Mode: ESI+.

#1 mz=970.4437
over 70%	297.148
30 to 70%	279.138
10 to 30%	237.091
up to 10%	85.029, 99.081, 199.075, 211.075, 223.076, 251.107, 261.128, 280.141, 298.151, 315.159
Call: Tentative composition C50H68NO18+. Another ion of the same compound would help confirm this. Retention time: 3.0 min.
Annotated peaks: 99.081 C6H11O+ | 211.075 C14H11O2+ | 223.076 C15H11O2+ | 237.091 C16H13O2+ | 251.107 C17H15O2+ | 261.128 C19H17O+ | 279.138 C19H19O2+ | 297.148 C19H21O3+ | 315.159 C19H23O4+

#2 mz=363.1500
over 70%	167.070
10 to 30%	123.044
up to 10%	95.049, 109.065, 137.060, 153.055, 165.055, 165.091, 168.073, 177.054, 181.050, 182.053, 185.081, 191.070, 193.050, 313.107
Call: Fragments with one fitting formula: 123.044 C7H7O2+. Tentative formulas, best first: C12H27O12+ (79% of fragment height). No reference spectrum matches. Retention time: 1.7 min.

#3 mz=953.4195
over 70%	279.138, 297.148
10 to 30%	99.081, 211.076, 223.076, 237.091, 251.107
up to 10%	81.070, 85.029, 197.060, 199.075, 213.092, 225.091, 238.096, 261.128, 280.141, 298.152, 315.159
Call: Tentative composition C50H65O18+. Retention time: 3.0 min.
Structure candidates for C25H32O9 [2M+H]+, most likely first: 0.24 OCC1OC(OC2CCc3ccc(O)c(c3)-c3cc(ccc3O)CCC(O)C2)C(O)C(O)C1O | 0.76 other
Annotated peaks: 99.081 C6H11O+ | 199.075 C13H11O2+ | 211.076 C14H11O2+ | 223.076 C15H11O2+ | 237.091 C16H13O2+ | 251.107 C17H15O2+ | 261.128 C19H17O+ | 279.138 C19H19O2+ | 297.148 C19H21O3+ | 315.159 C19H23O4+

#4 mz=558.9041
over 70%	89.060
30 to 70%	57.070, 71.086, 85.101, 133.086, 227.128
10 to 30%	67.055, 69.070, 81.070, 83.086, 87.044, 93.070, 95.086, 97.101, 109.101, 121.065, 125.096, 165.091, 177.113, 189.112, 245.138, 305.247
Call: Fragments with one fitting formula: 133.086 C6H13O3+, 121.065 C8H9O+, 109.101 C8H13+, 97.101 C7H13+, 95.086 C7H11+, 93.070 C7H9+, 89.060 C4H9O2+, 87.044 C4H7O2+, 85.101 C6H13+, 83.086 C6H11+, 81.070 C6H9+, 71.086 C5H11+, 69.070 C5H9+, 67.055 C5H7+, 57.070 C4H9+. Often a marker: 133.086 (polyethylene glycol unit), 89.060 (polyethylene glycol unit); isomers are possible. No formula scored well. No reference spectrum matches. Retention time: 5.5 min.

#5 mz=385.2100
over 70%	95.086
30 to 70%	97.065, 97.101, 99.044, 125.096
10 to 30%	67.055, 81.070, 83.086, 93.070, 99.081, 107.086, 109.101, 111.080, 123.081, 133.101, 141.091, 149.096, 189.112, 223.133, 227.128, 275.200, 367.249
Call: Fragments with one fitting formula: 149.096 C10H13O+, 141.091 C8H13O2+, 133.101 C10H13+, 111.080 C7H11O+, 109.101 C8H13+, 107.086 C8H11+, 99.081 C6H11O+, 99.044 C5H7O2+, 97.101 C7H13+, 97.065 C6H9O+, 95.086 C7H11+, 93.070 C7H9+, 83.086 C6H11+, 81.070 C6H9+, 67.055 C5H7+. No formula scored well. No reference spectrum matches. Retention time: 3.9 min.

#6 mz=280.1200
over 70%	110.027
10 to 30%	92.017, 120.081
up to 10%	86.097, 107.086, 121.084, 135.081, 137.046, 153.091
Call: Fragments with one fitting formula: 120.081 C8H10N+, 86.097 C5H12N+. Often a marker: 120.081 (phenylalanine immonium); isomers are possible. No formula scored well. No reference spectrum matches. Retention time: 2.3 min.

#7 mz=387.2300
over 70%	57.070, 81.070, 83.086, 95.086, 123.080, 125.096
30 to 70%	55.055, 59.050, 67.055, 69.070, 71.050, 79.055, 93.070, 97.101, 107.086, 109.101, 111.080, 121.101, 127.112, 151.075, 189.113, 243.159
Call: Fragments with one fitting formula: 127.112 C8H15O+, 111.080 C7H11O+, 109.101 C8H13+, 107.086 C8H11+, 97.101 C7H13+, 95.086 C7H11+, 93.070 C7H9+, 83.086 C6H11+, 81.070 C6H9+, 79.055 C6H7+, 71.050 C4H7O+, 69.070 C5H9+, 67.055 C5H7+, 59.050 C3H7O+, 57.070 C4H9+, 55.055 C4H7+. Tentative formulas, best first: C20H36O5P+ (100% of fragment height). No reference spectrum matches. Retention time: 4.5 min.

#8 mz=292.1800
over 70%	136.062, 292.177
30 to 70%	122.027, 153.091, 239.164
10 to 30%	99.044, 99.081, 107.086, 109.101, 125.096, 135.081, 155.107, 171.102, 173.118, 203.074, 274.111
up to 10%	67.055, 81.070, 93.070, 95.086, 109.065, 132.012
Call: Fragments with one fitting formula: 155.107 C9H15O2+, 109.101 C8H13+, 107.086 C8H11+, 99.081 C6H11O+, 99.044 C5H7O2+, 95.086 C7H11+, 93.070 C7H9+, 81.070 C6H9+, 67.055 C5H7+. No formula scored well. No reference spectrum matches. Retention time: 2.4 min.

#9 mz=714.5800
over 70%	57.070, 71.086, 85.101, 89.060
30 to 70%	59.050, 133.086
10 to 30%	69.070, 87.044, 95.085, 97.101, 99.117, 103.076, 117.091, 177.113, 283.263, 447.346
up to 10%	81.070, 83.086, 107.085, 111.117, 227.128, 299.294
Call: Fragments with one fitting formula: 133.086 C6H13O3+, 117.091 C6H13O2+, 111.117 C8H15+, 107.085 C8H11+, 103.076 C5H11O2+, 99.117 C7H15+, 97.101 C7H13+, 95.085 C7H11+, 89.060 C4H9O2+, 87.044 C4H7O2+, 85.101 C6H13+, 83.086 C6H11+, 81.070 C6H9+, 71.086 C5H11+, 69.070 C5H9+, 59.050 C3H7O+, 57.070 C4H9+. Often a marker: 133.086 (polyethylene glycol unit), 89.060 (polyethylene glycol unit); isomers are possible. No formula scored well. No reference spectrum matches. Retention time: 6.0 min.

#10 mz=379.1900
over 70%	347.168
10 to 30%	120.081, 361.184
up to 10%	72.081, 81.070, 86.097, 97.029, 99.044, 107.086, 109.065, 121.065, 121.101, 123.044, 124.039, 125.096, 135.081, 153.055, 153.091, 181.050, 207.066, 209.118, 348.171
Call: Fragments with one fitting formula: 120.081 C8H10N+, 72.081 C4H10N+. No formula scored well. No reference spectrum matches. Retention time: 1.9 min.

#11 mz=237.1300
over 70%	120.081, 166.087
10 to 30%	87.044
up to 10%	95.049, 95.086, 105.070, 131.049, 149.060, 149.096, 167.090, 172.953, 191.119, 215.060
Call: Fragments with one fitting formula: 105.070 C8H9+. No formula scored well. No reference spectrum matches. Retention time: 1.1 min.

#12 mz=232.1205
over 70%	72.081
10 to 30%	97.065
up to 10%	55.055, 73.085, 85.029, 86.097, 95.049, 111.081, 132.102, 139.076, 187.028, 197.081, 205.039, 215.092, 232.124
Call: Fragments with one fitting formula: 97.065 C6H9O+, 86.097 C5H12N+, 72.081 C4H10N+. No formula scored well. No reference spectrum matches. Retention time: 1.1 min.

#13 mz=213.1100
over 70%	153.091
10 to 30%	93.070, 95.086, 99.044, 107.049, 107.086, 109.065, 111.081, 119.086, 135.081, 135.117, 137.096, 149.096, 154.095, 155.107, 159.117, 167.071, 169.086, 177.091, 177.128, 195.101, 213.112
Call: Tentative formulas, best first: C9H18NaO4+ (61% of fragment height). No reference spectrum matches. Retention time: 2.2 min.

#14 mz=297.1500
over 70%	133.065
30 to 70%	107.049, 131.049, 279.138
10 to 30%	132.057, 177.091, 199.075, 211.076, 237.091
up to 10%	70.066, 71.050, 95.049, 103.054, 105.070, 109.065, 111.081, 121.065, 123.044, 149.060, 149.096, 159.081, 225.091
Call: C19H21O3+; most likely C19H20O3 as [M+H]+. No structure assigned. Retention time: 2.2 min.
Structure candidates for C19H20O3 [M+H]+, most likely first: 0.09 acerogenin C, O=C1CCCCc2ccc(O)c(c2)Oc2ccc(cc2)CC1 | 0.06 Acerogenin L, O=C1CCCCc2ccc(cc2)Oc2cc(ccc2O)CC1 | 0.85 other
Annotated peaks: 71.050 C4H7O+ | 95.049 C6H7O+ | 103.054 C8H7+ (loss of C11H14O3) | 105.070 C8H9+ (loss of C11H12O3) | 107.049 C7H7O+ (loss of C12H14O2) | 109.065 C7H9O+ (loss of C12H12O2) | 111.081 C7H11O+ (loss of C12H10O2) | 121.065 C8H9O+ (loss of C11H12O2) | 123.044 C7H7O2+ (loss of C12H14O) | 131.049 C9H7O+ (loss of C10H14O2) | 132.057 C9H8O+• | 133.065 C9H9O+ (loss of C10H12O2) | 149.060 C9H9O2+ (loss of C10H12O) | 149.096 C10H13O+ (loss of C9H8O2) | 159.081 C11H11O+ (loss of C8H10O2) | 177.091 C11H13O2+ (loss of C8H8O) | 199.075 C13H11O2+ (loss of C6H10O) | 211.076 C14H11O2+ (loss of C5H10O) | 225.091 C15H13O2+ (loss of C4H8O) | 237.091 C16H13O2+ (loss of C3H8O) | 279.138 C19H19O2+ (loss of H2O)

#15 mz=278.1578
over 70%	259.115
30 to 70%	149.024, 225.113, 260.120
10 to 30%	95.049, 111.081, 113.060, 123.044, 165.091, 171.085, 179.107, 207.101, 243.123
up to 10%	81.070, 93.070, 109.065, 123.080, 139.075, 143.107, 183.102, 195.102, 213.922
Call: Composition C10H25NNaO6+; not identified further. Another ion of the same compound would help confirm this. Retention time: 0.9 min.

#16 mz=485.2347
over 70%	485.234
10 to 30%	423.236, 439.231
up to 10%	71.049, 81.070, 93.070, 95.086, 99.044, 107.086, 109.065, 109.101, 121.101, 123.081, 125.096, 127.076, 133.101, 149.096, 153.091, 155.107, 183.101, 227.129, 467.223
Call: Precursor loses H2O to 467.223, CH2O2 to 439.231. Tentative formulas, best first: C19H37N2O12+ (100% of fragment height); C28H37O5S+ (95% of fragment height); C22H38NaO10+ (95% of fragment height). If right, neutral C19H36N2O12, [M+H]+. Assuming C19H37N2O12+: assigned ions: 467.223 C19H35N2O11+, 439.231 C18H35N2O10+, 423.236 C18H35N2O9+, 227.129 C12H19O4+, 183.101 C10H15O3+, 155.107 C9H15O2+, 153.091 C9H13O2+, 149.096 C10H13O+, 133.101 C10H13+, 127.076 C7H11O2+, 109.101 C8H13+, 109.065 C7H9O+, 107.086 C8H11+, 99.044 C5H7O2+, 95.086 C7H11+, 93.070 C7H9+, 81.070 C6H9+, 71.049 C4H7O+. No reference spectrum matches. Retention time: 3.7 min.

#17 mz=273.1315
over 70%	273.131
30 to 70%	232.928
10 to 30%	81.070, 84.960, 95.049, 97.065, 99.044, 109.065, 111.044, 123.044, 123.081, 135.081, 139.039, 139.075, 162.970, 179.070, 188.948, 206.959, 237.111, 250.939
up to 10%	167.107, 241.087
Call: Tentative composition C11H22NaO6+. Another ion of the same compound would help confirm this. Retention time: 1.5 min.
Annotated peaks: 81.070 C6H9+ (loss of C5H13NaO6) | 95.049 C6H7O+ (loss of C5H15NaO5) | 97.065 C6H9O+ (loss of C5H13NaO5) | 99.044 C5H7O2+ (loss of C6H15NaO4) | 109.065 C7H9O+ (loss of C4H13NaO5) | 111.044 C6H7O2+ (loss of C5H15NaO4) | 123.044 C7H7O2+ (loss of C4H15NaO4) | 139.039 C7H7O3+ (loss of C4H15NaO3) | 139.075 C8H11O2+ (loss of C3H11NaO4) | 167.107 C10H15O2+ (loss of CH7NaO4) | 273.131 precursor

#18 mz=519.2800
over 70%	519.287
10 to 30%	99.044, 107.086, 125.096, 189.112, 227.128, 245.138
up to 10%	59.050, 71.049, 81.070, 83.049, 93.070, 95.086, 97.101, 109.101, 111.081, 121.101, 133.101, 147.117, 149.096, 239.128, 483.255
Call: Tentative formulas, best first: C25H43O11+ (96% of fragment height). Assuming C25H43O11+: assigned ions: 245.138 C12H21O5+, 239.128 C13H19O4+, 227.128 C12H19O4+, 189.112 C9H17O4+, 149.096 C10H13O+, 147.117 C11H15+, 133.101 C10H13+, 111.081 C7H11O+, 109.101 C8H13+, 107.086 C8H11+, 99.044 C5H7O2+, 97.101 C7H13+, 95.086 C7H11+, 93.070 C7H9+, 83.049 C5H7O+, 81.070 C6H9+, 71.049 C4H7O+, 59.050 C3H7O+. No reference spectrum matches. Retention time: 4.0 min.

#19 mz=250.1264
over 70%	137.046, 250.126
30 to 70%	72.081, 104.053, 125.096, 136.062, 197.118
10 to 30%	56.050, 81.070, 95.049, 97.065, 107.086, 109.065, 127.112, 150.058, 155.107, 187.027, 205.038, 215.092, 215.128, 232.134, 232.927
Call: Fragments with one fitting formula: 109.065 C7H9O+, 107.086 C8H11+, 97.065 C6H9O+, 95.049 C6H7O+, 81.070 C6H9+, 72.081 C4H10N+, 56.050 C3H6N+. No formula scored well. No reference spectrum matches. Retention time: 0.7 min.

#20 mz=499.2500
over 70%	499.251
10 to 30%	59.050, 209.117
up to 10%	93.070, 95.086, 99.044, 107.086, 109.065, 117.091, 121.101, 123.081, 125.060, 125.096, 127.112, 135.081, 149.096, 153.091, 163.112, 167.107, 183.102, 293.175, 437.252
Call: Fragments with one fitting formula: 163.112 C11H15O+, 149.096 C10H13O+, 127.112 C8H15O+, 125.060 C7H9O2+, 117.091 C6H13O2+, 109.065 C7H9O+, 107.086 C8H11+, 99.044 C5H7O2+, 95.086 C7H11+, 93.070 C7H9+, 59.050 C3H7O+. Tentative formulas, best first: C20H39N2O12+ (94% of fragment height). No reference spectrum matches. Retention time: 3.8 min.

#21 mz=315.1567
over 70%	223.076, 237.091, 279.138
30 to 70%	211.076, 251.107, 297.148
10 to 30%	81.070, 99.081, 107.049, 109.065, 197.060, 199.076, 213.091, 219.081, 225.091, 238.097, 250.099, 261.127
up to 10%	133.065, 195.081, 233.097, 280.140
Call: Fragments with one fitting formula: 109.065 C7H9O+, 107.049 C7H7O+, 99.081 C6H11O+, 81.070 C6H9+. No formula scored well. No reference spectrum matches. Retention time: 2.9 min.

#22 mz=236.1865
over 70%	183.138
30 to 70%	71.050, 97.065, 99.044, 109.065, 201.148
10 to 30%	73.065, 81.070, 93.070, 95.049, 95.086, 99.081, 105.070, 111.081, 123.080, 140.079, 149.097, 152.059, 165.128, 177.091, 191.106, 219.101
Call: Precursor loses H2O + NH3 to 201.148. Fragments with one fitting formula: 73.065 C4H9O+. Tentative formulas, best first: C11H26NO4+ (80% of fragment height). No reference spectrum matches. Retention time: 1.9 min.

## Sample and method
Sample origin: Homo sapiens
Mass spectrometer: Q Exactive
Preparation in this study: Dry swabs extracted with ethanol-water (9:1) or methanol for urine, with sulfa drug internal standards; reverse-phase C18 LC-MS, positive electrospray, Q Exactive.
Clinical group: healthy
Extract: ethanol-water (9:1)
Method: C18 positive ESI, Q Exactive
Material: vagina
Title: Amerindians UrbanizationGradient
